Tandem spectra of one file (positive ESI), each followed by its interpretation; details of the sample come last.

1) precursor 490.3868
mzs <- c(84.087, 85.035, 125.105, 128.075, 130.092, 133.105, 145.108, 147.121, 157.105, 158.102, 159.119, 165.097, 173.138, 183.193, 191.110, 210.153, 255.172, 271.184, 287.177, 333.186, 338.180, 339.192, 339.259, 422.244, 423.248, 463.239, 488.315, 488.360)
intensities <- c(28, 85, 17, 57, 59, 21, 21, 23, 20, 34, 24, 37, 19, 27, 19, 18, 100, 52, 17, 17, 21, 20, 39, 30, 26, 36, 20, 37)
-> Ion formula probably C30H52NO4+. A better scan would help confirm this. Much of the strong signal is not assigned to this ion. Retention time: 5.4 min.

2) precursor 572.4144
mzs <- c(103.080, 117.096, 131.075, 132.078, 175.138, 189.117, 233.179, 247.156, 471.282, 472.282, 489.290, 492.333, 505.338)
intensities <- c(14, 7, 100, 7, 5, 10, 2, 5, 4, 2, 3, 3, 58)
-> Ion formula probably C31H58NO8+. This spectrum alone may not be enough to confirm it. Retention time: 5.5 min.
Peak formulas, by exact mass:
  247.156 C12H23O5+

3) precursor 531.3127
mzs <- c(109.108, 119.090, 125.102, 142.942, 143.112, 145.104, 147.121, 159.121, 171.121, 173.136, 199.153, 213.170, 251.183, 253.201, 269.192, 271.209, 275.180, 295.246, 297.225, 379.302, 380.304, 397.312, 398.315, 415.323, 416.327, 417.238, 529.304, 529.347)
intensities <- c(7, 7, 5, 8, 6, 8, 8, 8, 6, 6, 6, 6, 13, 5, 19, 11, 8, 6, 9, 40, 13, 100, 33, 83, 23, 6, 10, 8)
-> Ion formula probably C27H48O8P+. A better scan would help confirm this. Retention time: 4.8 min.

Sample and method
Organism: Mus musculus
Instrument: impact
Run details: treatment: Trypanosoma cruzi infection (CL+Luc); extract: 50% methanol; time: day 3 post-infection; method: LC-MS C18 positive ESI, maXis Impact; material: feces; infection phase: post; health: Chagas disease (infected); latitude and longitude as deposited: 32.84 N, 117.26 W
MassIVE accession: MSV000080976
